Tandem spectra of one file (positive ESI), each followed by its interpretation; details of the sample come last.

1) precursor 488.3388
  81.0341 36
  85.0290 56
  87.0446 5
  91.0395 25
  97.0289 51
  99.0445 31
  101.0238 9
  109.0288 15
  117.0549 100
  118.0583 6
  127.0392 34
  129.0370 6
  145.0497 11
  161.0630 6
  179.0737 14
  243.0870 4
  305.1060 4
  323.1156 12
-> Fragments with one fitting formula: 145.0497 C6H9O4+, 127.0392 C6H7O3+, 117.0549 C5H9O3+, 109.0288 C6H5O2+, 101.0238 C4H5O3+, 99.0445 C5H7O2+, 97.0289 C5H5O2+, 91.0395 C3H7O3+, 85.0290 C4H5O2+. No confident formula. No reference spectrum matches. tR 0.5 min.

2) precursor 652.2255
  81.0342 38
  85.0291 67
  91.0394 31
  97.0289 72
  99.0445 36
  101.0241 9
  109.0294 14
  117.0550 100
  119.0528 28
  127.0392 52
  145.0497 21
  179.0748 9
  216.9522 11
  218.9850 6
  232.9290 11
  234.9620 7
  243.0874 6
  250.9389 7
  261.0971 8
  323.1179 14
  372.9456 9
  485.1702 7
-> Fragments with one fitting formula: 145.0497 C6H9O4+, 127.0392 C6H7O3+, 117.0550 C5H9O3+, 99.0445 C5H7O2+, 97.0289 C5H5O2+, 91.0394 C3H7O3+. No confident formula. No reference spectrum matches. tR 0.5 min.

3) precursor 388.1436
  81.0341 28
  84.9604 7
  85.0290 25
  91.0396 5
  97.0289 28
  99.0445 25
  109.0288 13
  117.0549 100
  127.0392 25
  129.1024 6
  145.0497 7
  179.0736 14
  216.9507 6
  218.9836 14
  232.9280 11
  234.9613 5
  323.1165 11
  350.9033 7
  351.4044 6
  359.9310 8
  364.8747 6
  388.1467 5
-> Fragments with one fitting formula: 145.0497 C6H9O4+, 129.1024 C6H13N2O+, 127.0392 C6H7O3+, 117.0549 C5H9O3+, 109.0288 C6H5O2+, 99.0445 C5H7O2+, 97.0289 C5H5O2+, 91.0396 C3H7O3+, 85.0290 C4H5O2+, 81.0341 C5H5O+. Formula candidates: C18H22N5O3S+ (67% of fragment height); C13H26NO12+ (63% of fragment height). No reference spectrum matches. tR 0.6 min.

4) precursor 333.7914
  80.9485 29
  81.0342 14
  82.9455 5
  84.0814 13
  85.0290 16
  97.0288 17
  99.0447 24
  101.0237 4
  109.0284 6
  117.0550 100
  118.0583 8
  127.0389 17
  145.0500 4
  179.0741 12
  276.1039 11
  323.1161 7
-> Fragments with one fitting formula: 127.0389 C6H7O3+, 117.0550 C5H9O3+, 109.0284 C6H5O2+, 99.0447 C5H7O2+, 97.0288 C5H5O2+, 85.0290 C4H5O2+, 84.0814 C5H10N+. No confident formula. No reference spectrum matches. tR 0.6 min.

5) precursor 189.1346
  82.9455 6
  84.0815 10 "C5H10N+ (loss of C2H7N3O2)"
  112.0873 8 "C5H10N3+ (loss of C2H7NO2)"
  113.0001 6
  115.0044 12
  130.0864 100 "C6H12NO2+ (loss of CH5N3)"
  144.1021 9
  172.1081 30 "C7H14N3O2+ (loss of NH3)"
  189.1351 85 "precursor"
-> Likely formula C7H16N4O2 ([M+H]+, ion C7H17N4O2+). Class: Carboxylic acids and derivatives. tR 0.6 min.

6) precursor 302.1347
  84.0450 23 "C4H6NO+"
  84.0814 100 "C5H10N+"
  85.0847 5
  86.0970 59 "C5H12N+"
  90.0556 5 "C3H8NO2+"
  102.0554 17 "C4H8NO2+"
  110.0717 42 "C5H8N3+ (loss of C7H12O6)"
  112.0874 5 "C5H10N3+ (loss of C7H10O6)"
  115.0870 5 "C5H11N2O+ (loss of C7H9NO5)"
  116.0709 17 "C5H10NO2+ (loss of C7H10N2O4)"
  120.0810 8
  129.1024 55 "C6H13N2O+ (loss of C6H7NO5)"
  130.0501 64 "C5H8NO3+ (loss of C7H12N2O3)"
  130.0864 10 "C6H12NO2+ (loss of C6H8N2O4)"
  136.0759 8 "C8H10NO+ (loss of C4H10N2O5)"
  144.0657 9 "C6H10NO3+ (loss of C6H10N2O3)"
  144.1019 13 "C7H14NO2+ (loss of C5H6N2O4)"
  161.1285 5 "C7H17N2O2+ (loss of C5H3NO4)"
  170.0924 53 "C7H12N3O2+ (loss of C5H8O4)"
  172.1079 6 "C7H14N3O2+ (loss of C5H6O4)"
  187.1076 5 "C8H15N2O3+ (loss of C4H5NO3)"
  302.1306 33
-> Likely formula C12H19N3O6 ([M+H]+, ion C12H20N3O6+). tR 0.6 min.

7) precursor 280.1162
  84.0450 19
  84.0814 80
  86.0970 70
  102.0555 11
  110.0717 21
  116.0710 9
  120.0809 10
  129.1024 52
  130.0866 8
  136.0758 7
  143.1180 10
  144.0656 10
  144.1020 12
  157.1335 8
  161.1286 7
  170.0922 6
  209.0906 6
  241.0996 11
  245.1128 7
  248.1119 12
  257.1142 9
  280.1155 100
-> Fragments with one fitting formula: 170.0922 C7H12N3O2+, 161.1286 C7H17N2O2+, 144.1020 C7H14NO2+, 144.0656 C6H10NO3+, 143.1180 C7H15N2O+, 136.0758 C8H10NO+, 130.0866 C6H12NO2+, 129.1024 C6H13N2O+, 116.0710 C5H10NO2+, 110.0717 C5H8N3+, 102.0555 C4H8NO2+, 86.0970 C5H12N+, 84.0814 C5H10N+, 84.0450 C4H6NO+. Possible markers: 110.0717 (histidine immonium), 86.0970 (leucine or isoleucine immonium), 84.0814 (lysine or pipecolate immonium). No confident formula. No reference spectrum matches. tR 0.7 min.

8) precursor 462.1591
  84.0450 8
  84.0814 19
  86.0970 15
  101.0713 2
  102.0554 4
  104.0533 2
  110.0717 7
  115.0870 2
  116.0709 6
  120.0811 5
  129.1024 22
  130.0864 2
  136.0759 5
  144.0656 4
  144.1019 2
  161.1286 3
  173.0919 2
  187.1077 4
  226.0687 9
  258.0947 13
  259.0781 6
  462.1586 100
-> Formula candidates: C24H24N5O3S+ (100% of fragment height). The first would be C24H23N5O3S as [M+H]+. If C24H24N5O3S+: peaks explained: 259.0781 C15H15O2S+, 258.0947 C15H16NOS+, 226.0687 C14H12NS+, 187.1077 C8H15N2O3+, 173.0919 C7H13N2O3+, 144.1019 C7H14NO2+, 144.0656 C6H10NO3+, 136.0759 C8H10NO+, 130.0864 C6H12NO2+, 129.1024 C6H13N2O+, 116.0709 C5H10NO2+, 115.0870 C5H11N2O+, 110.0717 C5H8N3+, 104.0533 C4H10NS+, 102.0554 C4H8NO2+, 101.0713 C4H9N2O+, 86.0970 C5H12N+, 84.0814 C5H10N+, 84.0450 C4H6NO+. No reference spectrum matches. tR 0.7 min.

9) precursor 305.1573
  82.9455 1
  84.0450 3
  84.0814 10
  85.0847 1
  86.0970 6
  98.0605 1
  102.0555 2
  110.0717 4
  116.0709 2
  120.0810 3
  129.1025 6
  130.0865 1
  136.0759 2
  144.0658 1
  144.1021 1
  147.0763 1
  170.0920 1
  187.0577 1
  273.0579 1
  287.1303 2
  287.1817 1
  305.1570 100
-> Fragments with one fitting formula: 170.0920 C7H12N3O2+, 147.0763 C5H11N2O3+, 144.1021 C7H14NO2+, 144.0658 C6H10NO3+, 136.0759 C8H10NO+, 130.0865 C6H12NO2+, 129.1025 C6H13N2O+, 116.0709 C5H10NO2+, 110.0717 C5H8N3+, 102.0555 C4H8NO2+, 98.0605 C5H8NO+, 86.0970 C5H12N+, 84.0814 C5H10N+, 84.0450 C4H6NO+. Possible markers: 136.0759 (tyrosine immonium), 110.0717 (histidine immonium), 86.0970 (leucine or isoleucine immonium). No confident formula. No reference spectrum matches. tR 0.8 min.

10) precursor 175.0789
  81.0342 17 "C5H5O+ (loss of C3H10OS)"
  85.0654 16 "C5H9O+ (loss of C3H6OS)"
  95.0497 10 "C6H7O+ (loss of C2H8OS)"
  101.0424 4 "C5H9S+ (loss of C3H6O2)"
  104.0710 72
  113.0601 35 "C6H9O2+ (loss of C2H6S)"
  115.0579 4 "C6H11S+ (loss of C2H4O2)"
  115.0869 4
  127.0756 6 "C7H11O2+ (loss of CH4S)"
  143.0526 15 "C7H11OS+ (loss of CH4O)"
  175.0788 100 "precursor"
-> Best ion formula, uncertain: C8H15O2S+. tR 0.8 min.

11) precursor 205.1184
  84.0450 18 "C4H6NO+ (loss of C4H11NO3)"
  84.0814 4 "C5H10N+ (loss of C3H7NO4)"
  104.0710 100 "C4H10NO2+ (loss of C4H7NO2)"
  111.0444 4 "C6H7O2+ (loss of C2H10N2O2)"
  118.0865 5 "C5H12NO2+ (loss of C3H5NO2)"
  126.0551 4 "C6H8NO2+ (loss of C2H9NO2)"
  127.0587 12
  127.0867 6 "C6H11N2O+ (loss of C2H6O3)"
  134.0813 7 "C5H12NO3+ (loss of C3H5NO)"
  138.0551 6 "C7H8NO2+ (loss of CH9NO2)"
  139.0585 32
  144.0656 7 "C6H10NO3+ (loss of C2H7NO)"
  145.0692 10
  145.0971 13 "C6H13N2O2+ (loss of C2H4O2)"
  159.1128 5 "C7H15N2O2+ (loss of CH2O2)"
  169.0690 4
  187.1076 10 "C8H15N2O3+ (loss of H2O)"
  205.1199 17 "precursor"
-> Likely formula C8H16N2O4 ([M+H]+, ion C8H17N2O4+). tR 0.9 min.

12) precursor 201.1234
  84.0450 14 "C4H6NO+ (loss of C5H11NO2)"
  84.0814 8 "C5H10N+ (loss of C4H7NO3)"
  86.0970 28 "C5H12N+ (loss of C4H5NO3)"
  90.0555 12 "C3H8NO2+ (loss of C6H9NO)"
  127.0156 15
  129.1024 4 "C6H13N2O+ (loss of C3H4O2)"
  130.0863 100 "C6H12NO2+ (loss of C3H5NO)"
  175.1189 8
  201.1232 22 "precursor"
-> Likely formula C9H16N2O3 ([M+H]+, ion C9H17N2O3+). Class: Carboxylic acids and derivatives. tR 1.0 min.

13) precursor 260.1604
  84.0449 14 "C4H6NO+ (loss of C7H16N2O3)"
  84.0813 49 "C5H10N+ (loss of C6H12N2O4)"
  86.0969 98 "C5H12N+ (loss of C6H10N2O4)"
  90.0554 14 "C3H8NO2+ (loss of C8H14N2O2)"
  102.0553 12 "C4H8NO2+ (loss of C7H14N2O2)"
  110.0715 10 "C5H8N3+ (loss of C6H14O4)"
  120.0809 15
  129.1023 41 "C6H13N2O+ (loss of C5H9NO3)"
  130.0863 14 "C6H12NO2+ (loss of C5H10N2O2)"
  136.0757 13 "C8H10NO+ (loss of C3H12N2O3)"
  143.1179 100 "C7H15N2O+ (loss of C4H7NO3)"
  144.0655 30 "C6H10NO3+ (loss of C5H12N2O)"
  147.0763 33 "C5H11N2O3+ (loss of C6H11NO)"
  147.1127 13 "C6H15N2O2+ (loss of C5H7NO2)"
  152.0705 32 "C8H10NO2+ (loss of C3H12N2O2)"
  154.0861 18 "C8H12NO2+ (loss of C3H10N2O2)"
  160.0968 16 "C7H14NO3+ (loss of C4H8N2O)"
  161.0920 65 "C6H13N2O3+ (loss of C5H9NO)"
  171.1127 51 "C8H15N2O2+ (loss of C3H7NO2)"
  182.0811 18 "C9H12NO3+ (loss of C2H10N2O)"
  214.1072 48 "C10H16NO4+ (loss of CH6N2)"
  224.0915 16
-> Best ion formula, uncertain: C11H22N3O4+. tR 1.0 min.
Ranked candidates for C11H21N3O4 [M+H]+: 0.20 Gly-Leu-Ala, CC(C)CC(NC(=O)CN)C(=O)NC(C)C(=O)O | 0.12 Gly-Ile-Ala, CCC(C)C(NC(=O)CN)C(=O)NC(C)C(=O)O | 0.68 something else

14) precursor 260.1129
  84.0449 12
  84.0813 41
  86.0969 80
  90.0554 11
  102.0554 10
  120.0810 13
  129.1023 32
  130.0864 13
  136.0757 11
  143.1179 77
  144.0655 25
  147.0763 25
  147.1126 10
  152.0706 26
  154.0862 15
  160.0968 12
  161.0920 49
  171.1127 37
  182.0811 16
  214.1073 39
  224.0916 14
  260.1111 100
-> Neutral losses: 2 H2O to 224.0916, CH2O2 to 214.1073, C6H8O6 to 84.0813. Fragments with one fitting formula: 160.0968 C7H14NO3+, 154.0862 C8H12NO2+, 152.0706 C8H10NO2+, 144.0655 C6H10NO3+, 136.0757 C8H10NO+, 130.0864 C6H12NO2+, 129.1023 C6H13N2O+, 102.0554 C4H8NO2+, 90.0554 C3H8NO2+, 86.0969 C5H12N+, 84.0813 C5H10N+, 84.0449 C4H6NO+. Possible markers: 86.0969 (leucine or isoleucine immonium), 84.0813 (lysine or pipecolate immonium), 84.0449 (glutamate or glutamine fragment). No confident formula. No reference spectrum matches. tR 1.0 min.

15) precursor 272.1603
  84.0450 21 "C4H6NO+ (loss of C8H16N2O3)"
  84.0814 100 "C5H10N+ (loss of C7H12N2O4)"
  86.0970 89 "C5H12N+ (loss of C7H10N2O4)"
  102.0554 9 "C4H8NO2+ (loss of C8H14N2O2)"
  104.0710 10 "C4H10NO2+ (loss of C8H12N2O2)"
  110.0716 20 "C5H8N3+ (loss of C7H14O4)"
  112.0872 9 "C5H10N3+ (loss of C7H12O4)"
  115.0869 10 "C5H11N2O+ (loss of C7H11NO3)"
  116.0709 14 "C5H10NO2+ (loss of C7H12N2O2)"
  120.0810 8
  129.1024 51 "C6H13N2O+ (loss of C6H9NO3)"
  130.0864 22 "C6H12NO2+ (loss of C6H10N2O2)"
  141.1023 53 "C7H13N2O+ (loss of C5H9NO3)"
  144.0656 9 "C6H10NO3+ (loss of C6H12N2O)"
  144.1019 13 "C7H14NO2+ (loss of C5H8N2O2)"
  157.1085 8
  169.0972 37 "C8H13N2O2+ (loss of C4H9NO2)"
  172.1080 7 "C7H14N3O2+ (loss of C5H8O2)"
  173.0922 6 "C7H13N2O3+ (loss of C5H9NO)"
  175.1199 7
  201.1234 94 "C9H17N2O3+ (loss of C3H5NO)"
  272.1629 17 "precursor"
-> Likely formula C12H21N3O4 ([M+H]+, ion C12H22N3O4+). tR 1.0 min.

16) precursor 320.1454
  84.0450 30 "C4H6NO+"
  84.0814 69 "C5H10N+"
  86.0970 57 "C5H12N+"
  87.0558 15 "C3H7N2O+"
  102.0554 76 "C4H8NO2+"
  110.0716 45 "C5H8N3+"
  113.0600 16 "C6H9O2+"
  116.0709 32 "C5H10NO2+"
  120.0810 18
  126.0551 19 "C6H8NO2+ (loss of C6H14N2O5)"
  129.1024 40 "C6H13N2O+ (loss of C6H9NO6)"
  131.0815 44 "C5H11N2O2+ (loss of C7H11NO5)"
  144.0656 18 "C6H10NO3+ (loss of C6H12N2O4)"
  154.0499 15 "C7H8NO3+ (loss of C5H14N2O4)"
  157.0609 21 "C6H9N2O3+ (loss of C6H13NO4)"
  159.0767 16 "C6H11N2O3+ (loss of C6H11NO4)"
  159.1128 15 "C7H15N2O2+ (loss of C5H7NO5)"
  162.0761 100 "C6H12NO4+ (loss of C6H10N2O3)"
  171.0765 16 "C7H11N2O3+ (loss of C5H11NO4)"
  173.1285 57 "C8H17N2O2+ (loss of C4H5NO5)"
  201.1234 13 "C9H17N2O3+ (loss of C3H5NO4)"
  203.1029 36 "C8H15N2O4+ (loss of C4H7NO3)"
-> Likely formula C12H21N3O7 ([M+H]+, ion C12H22N3O7+). tR 1.1 min.
Ranked candidates for C12H21N3O7 [M+H]+: 0.14 NCCCCC(NC(=O)NC(CCC(=O)O)C(=O)O)C(=O)O | 0.86 something else

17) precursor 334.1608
  84.0450 72 "C4H6NO+"
  84.0814 100 "C5H10N+"
  86.0970 93 "C5H12N+"
  101.0714 38 "C4H9N2O+"
  102.0554 73 "C4H8NO2+"
  110.0717 53 "C5H8N3+"
  116.0709 84 "C5H10NO2+"
  120.0810 34
  129.1024 61 "C6H13N2O+"
  131.0816 25 "C5H11N2O2+"
  144.0656 61 "C6H10NO3+ (loss of C7H14N2O4)"
  145.0972 65 "C6H13N2O2+ (loss of C7H11NO5)"
  162.0762 93 "C6H12NO4+ (loss of C7H12N2O3)"
  171.0765 44 "C7H11N2O3+ (loss of C6H13NO4)"
  173.0922 33 "C7H13N2O3+ (loss of C6H11NO4)"
  173.1285 65 "C8H17N2O2+ (loss of C5H7NO5)"
  176.0919 77 "C7H14NO4+ (loss of C6H10N2O3)"
  187.1443 27 "C9H19N2O2+ (loss of C4H5NO5)"
  203.1026 55 "C8H15N2O4+ (loss of C5H9NO3)"
  217.1184 60 "C9H17N2O4+ (loss of C4H7NO3)"
  231.0976 33 "C9H15N2O5+ (loss of C4H9NO2)"
  316.1869 26
-> Likely formula C13H23N3O7 ([M+H]+, ion C13H24N3O7+). tR 1.3 min.

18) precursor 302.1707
  84.0450 19 "C4H6NO+"
  84.0814 77 "C5H10N+"
  86.0970 100 "C5H12N+"
  102.0554 13 "C4H8NO2+"
  104.0710 11 "C4H10NO2+ (loss of C9H14N2O3)"
  110.0716 10 "C5H8N3+ (loss of C8H16O5)"
  112.0872 14 "C5H10N3+ (loss of C8H14O5)"
  116.0709 16 "C5H10NO2+ (loss of C8H14N2O3)"
  120.0810 8
  129.1024 44 "C6H13N2O+ (loss of C7H11NO4)"
  130.0864 34 "C6H12NO2+ (loss of C7H12N2O3)"
  153.1022 9 "C8H13N2O+ (loss of C5H11NO4)"
  157.1085 8
  171.1128 33 "C8H15N2O2+ (loss of C5H9NO3)"
  185.1649 28 "C10H21N2O+ (loss of C3H3NO4)"
  199.1077 22 "C9H15N2O3+ (loss of C4H9NO2)"
  201.1234 89 "C9H17N2O3+ (loss of C4H7NO2)"
  213.1598 9 "C11H21N2O2+ (loss of C2H3NO3)"
  242.1858 9
  243.1704 9 "C12H23N2O3+ (loss of CHNO2)"
  285.1921 24
  302.1719 19 "precursor"
-> Best ion formula, uncertain: C13H24N3O5+. tR 1.4 min.

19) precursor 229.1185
  84.0450 10 "C4H6NO+ (loss of C6H11NO3)"
  84.0814 26 "C5H10N+ (loss of C5H7NO4)"
  86.0970 97 "C5H12N+ (loss of C5H5NO4)"
  98.0605 100 "C5H8NO+ (loss of C5H9NO3)"
  112.0873 5
  116.0710 90 "C5H10NO2+ (loss of C5H7NO2)"
  120.0811 5
  129.1024 20 "C6H13N2O+ (loss of C4H4O3)"
  130.0865 20 "C6H12NO2+ (loss of C4H5NO2)"
  141.1023 9 "C7H13N2O+ (loss of C3H4O3)"
  144.0656 11 "C6H10NO3+ (loss of C4H7NO)"
  144.1020 6 "C7H14NO2+ (loss of C3H3NO2)"
  169.0972 35 "C8H13N2O2+ (loss of C2H4O2)"
  169.1335 11
  229.1212 41 "precursor"
-> Best ion formula, uncertain: C10H17N2O4+. tR 1.5 min.

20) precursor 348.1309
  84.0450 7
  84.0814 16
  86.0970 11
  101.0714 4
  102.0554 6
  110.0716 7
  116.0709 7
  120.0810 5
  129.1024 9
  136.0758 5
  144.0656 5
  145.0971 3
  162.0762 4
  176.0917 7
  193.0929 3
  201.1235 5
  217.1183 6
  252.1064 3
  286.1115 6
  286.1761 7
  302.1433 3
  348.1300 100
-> Fragments with one fitting formula: 162.0762 C6H12NO4+, 145.0971 C6H13N2O2+, 144.0656 C6H10NO3+, 136.0758 C8H10NO+, 129.1024 C6H13N2O+, 116.0709 C5H10NO2+, 110.0716 C5H8N3+, 102.0554 C4H8NO2+, 101.0714 C4H9N2O+, 86.0970 C5H12N+, 84.0814 C5H10N+, 84.0450 C4H6NO+. Possible markers: 136.0758 (tyrosine immonium), 110.0716 (histidine immonium), 86.0970 (leucine or isoleucine immonium). No confident formula. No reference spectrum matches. tR 1.6 min.

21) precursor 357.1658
  84.0450 14 "C4H6NO+"
  84.0814 59 "C5H10N+"
  86.0970 46 "C5H12N+"
  102.0555 8 "C4H8NO2+"
  110.0717 17
  116.0709 17 "C5H10NO2+"
  129.1024 61 "C6H13N2O+"
  130.0864 15 "C6H12NO2+"
  141.1023 11 "C7H13N2O+"
  143.1180 10 "C7H15N2O+"
  169.0972 11 "C8H13N2O2+ (loss of C8H12O5)"
  169.1337 7 "C9H17N2O+ (loss of C7H8O6)"
  187.1078 13 "C8H15N2O3+ (loss of C8H10O4)"
  201.1235 7 "C9H17N2O3+ (loss of C7H8O4)"
  215.1391 19 "C10H19N2O3+ (loss of C6H6O4)"
  282.1209 9 "C13H18N2O5+•"
  283.1287 9 "C13H19N2O5+ (loss of C3H6O2)"
  297.1444 12 "C14H21N2O5+ (loss of C2H4O2)"
  310.1160 17 "C14H18N2O6+•"
  311.1235 11 "C14H19N2O6+ (loss of C2H6O)"
  342.1420 6 "C15H22N2O7+•"
  357.1659 100 "precursor"
-> Best ion formula, uncertain: C16H25N2O7+. tR 1.8 min.

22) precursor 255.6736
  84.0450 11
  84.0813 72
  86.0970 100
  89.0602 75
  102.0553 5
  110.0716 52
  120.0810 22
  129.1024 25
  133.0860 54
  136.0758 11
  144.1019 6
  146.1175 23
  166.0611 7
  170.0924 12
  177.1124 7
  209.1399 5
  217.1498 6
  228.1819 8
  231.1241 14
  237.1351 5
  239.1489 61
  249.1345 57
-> No confident formula. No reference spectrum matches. tR 2.0 min.

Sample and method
Study organism: Lingulodinium
MS platform: Q Exactive
Preparation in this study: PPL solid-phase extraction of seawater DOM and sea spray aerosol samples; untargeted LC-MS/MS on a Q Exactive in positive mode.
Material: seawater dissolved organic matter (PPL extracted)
Setting: coastal pier, red tide bloom
Method: positive mode
Study: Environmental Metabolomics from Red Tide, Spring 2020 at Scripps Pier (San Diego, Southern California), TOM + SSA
